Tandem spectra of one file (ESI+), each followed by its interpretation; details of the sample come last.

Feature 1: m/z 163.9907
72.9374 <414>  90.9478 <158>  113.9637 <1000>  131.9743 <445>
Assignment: Likely inorganic or metal-containing ion. Estimated probability 0.80. Observed at 10.3 min.

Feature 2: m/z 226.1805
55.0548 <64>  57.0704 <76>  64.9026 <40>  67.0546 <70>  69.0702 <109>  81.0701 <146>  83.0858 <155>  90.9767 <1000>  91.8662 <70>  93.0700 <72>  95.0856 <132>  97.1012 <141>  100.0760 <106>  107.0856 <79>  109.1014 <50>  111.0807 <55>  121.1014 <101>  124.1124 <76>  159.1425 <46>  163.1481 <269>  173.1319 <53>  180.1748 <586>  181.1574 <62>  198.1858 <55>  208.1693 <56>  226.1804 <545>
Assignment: Tentative composition C13H24NO2+. Estimated probability 0.88. Observed at 10.2 min.
Annotated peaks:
55.0548 = C4H7+ (loss of C9H17NO2)
57.0704 = C4H9+ (loss of C9H15NO2)
67.0546 = C5H7+ (loss of C8H17NO2)
69.0702 = C5H9+ (loss of C8H15NO2)
81.0701 = C6H9+ (loss of C7H15NO2)
83.0858 = C6H11+ (loss of C7H13NO2)
93.0700 = C7H9+ (loss of C6H15NO2)
95.0856 = C7H11+ (loss of C6H13NO2)
97.1012 = C7H13+ (loss of C6H11NO2)
100.0760 = C5H10NO+ (loss of C8H14O)
107.0856 = C8H11+ (loss of C5H13NO2)
109.1014 = C8H13+ (loss of C5H11NO2)
111.0807 = C7H11O+ (loss of C6H13NO)
121.1014 = C9H13+ (loss of C4H11NO2)
124.1124 = C8H14N+ (loss of C5H10O2)
163.1481 = C12H19+ (loss of CH5NO2)
173.1319 = C13H17+ (loss of 2 H2O + NH3)
180.1748 = C12H22N+ (loss of CH2O2)
198.1858 = C12H24NO+ (loss of CO)
208.1693 = C13H22NO+ (loss of H2O)
226.1804 = precursor

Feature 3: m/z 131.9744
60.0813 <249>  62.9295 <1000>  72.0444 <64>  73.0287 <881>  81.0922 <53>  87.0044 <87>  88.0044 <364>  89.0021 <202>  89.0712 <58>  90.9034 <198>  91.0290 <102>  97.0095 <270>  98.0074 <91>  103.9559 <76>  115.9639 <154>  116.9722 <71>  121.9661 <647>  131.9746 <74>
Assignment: No confident formula. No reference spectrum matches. Observed at 10.6 min.

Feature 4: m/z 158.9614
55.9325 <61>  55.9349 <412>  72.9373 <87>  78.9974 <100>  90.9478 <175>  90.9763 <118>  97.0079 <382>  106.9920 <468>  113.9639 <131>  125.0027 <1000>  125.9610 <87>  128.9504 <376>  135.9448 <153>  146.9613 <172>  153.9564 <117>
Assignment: Likely inorganic or metal-containing ion. Estimated probability 0.80. Observed at 9.8 min.

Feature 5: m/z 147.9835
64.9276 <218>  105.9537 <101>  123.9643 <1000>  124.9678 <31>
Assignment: Likely inorganic or metal-containing ion. Estimated probability 0.80. Observed at 12.3 min.

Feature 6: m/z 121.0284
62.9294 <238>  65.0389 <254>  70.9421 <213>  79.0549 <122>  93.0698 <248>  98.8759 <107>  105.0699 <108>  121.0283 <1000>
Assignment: Composition C7H5O2+; not identified further. Observed at 2.6 min.

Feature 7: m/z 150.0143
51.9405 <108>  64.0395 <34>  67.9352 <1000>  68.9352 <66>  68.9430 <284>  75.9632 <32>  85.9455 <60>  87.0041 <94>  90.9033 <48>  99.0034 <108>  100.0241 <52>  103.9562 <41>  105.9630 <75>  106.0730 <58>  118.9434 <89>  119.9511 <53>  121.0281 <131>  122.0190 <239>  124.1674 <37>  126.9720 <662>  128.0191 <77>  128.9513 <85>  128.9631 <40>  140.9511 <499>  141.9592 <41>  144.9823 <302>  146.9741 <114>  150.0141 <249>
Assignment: Likely inorganic or metal-containing ion. Estimated probability 0.80. Observed at 14.2 min.

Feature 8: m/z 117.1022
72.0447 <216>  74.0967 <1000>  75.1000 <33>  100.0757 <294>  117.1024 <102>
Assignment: Likely 1,1-diethylurea, CCN(CC)C(N)=O (C5H12N2O, [M+H]+). Likely class: Organic carbonic acids and derivatives. Estimated probability 0.75. Observed at 13.8 min.
Chance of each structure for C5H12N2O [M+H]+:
1,1-diethylurea, CCN(CC)C(N)=O (75%)
none of these (25%)
Annotated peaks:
72.0447 = C3H6NO+ (loss of C2H7N)
74.0967 = C4H12N+ (loss of HNCO)
100.0757 = C5H10NO+ (loss of NH3)
117.1024 = precursor

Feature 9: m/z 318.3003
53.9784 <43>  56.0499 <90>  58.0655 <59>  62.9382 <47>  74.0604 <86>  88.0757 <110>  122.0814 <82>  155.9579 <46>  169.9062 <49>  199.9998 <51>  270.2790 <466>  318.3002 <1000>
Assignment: Tentatively N,N-bis(2-hydroxyethyl)tetradecan-1-amine oxide, CCCCCCCCCCCCCC[N+]([O-])(CCO)CCO or a related isomer (C18H39NO3, [M+H]+). Estimated probability 0.65. Observed at 2.4 min.
Chance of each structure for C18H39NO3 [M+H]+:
N,N-bis(2-hydroxyethyl)tetradecan-1-amine oxide, CCCCCCCCCCCCCC[N+]([O-])(CCO)CCO (65%)
none of these (35%)
Annotated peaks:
56.0499 = C3H6N+
58.0655 = C3H8N+
74.0604 = C3H8NO+
88.0757 = C4H10NO+
122.0814 = C4H12NO3+ (loss of C14H28)
270.2790 = C17H36NO+ (loss of CH4O2)
318.3002 = precursor

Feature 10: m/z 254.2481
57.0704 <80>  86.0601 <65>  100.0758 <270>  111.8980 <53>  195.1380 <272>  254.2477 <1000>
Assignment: Tentative composition C16H32NO+. Estimated probability 0.87. Observed at 10.4 min.
Annotated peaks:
57.0704 = C4H9+ (loss of C12H23NO)
86.0601 = C4H8NO+ (loss of C12H24)
100.0758 = C5H10NO+ (loss of C11H22)
254.2477 = precursor

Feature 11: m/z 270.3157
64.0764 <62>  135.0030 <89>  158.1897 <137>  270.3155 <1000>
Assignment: Composition C18H40N+; not identified further. Observed at 10.5 min.

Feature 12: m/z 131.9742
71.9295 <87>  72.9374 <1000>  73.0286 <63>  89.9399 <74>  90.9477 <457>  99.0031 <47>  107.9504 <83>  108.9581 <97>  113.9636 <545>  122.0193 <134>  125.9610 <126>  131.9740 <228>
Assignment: Likely inorganic or metal-containing ion. Estimated probability 0.80. Observed at 8.7 min.

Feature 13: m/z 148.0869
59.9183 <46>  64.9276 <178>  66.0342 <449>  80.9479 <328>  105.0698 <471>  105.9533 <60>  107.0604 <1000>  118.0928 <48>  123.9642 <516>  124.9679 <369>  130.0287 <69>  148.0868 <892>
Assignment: Composition C8H10N3+; not identified further. Observed at 5.9 min.

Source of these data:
Acquired on: Q Exactive
Run type: blank
Method: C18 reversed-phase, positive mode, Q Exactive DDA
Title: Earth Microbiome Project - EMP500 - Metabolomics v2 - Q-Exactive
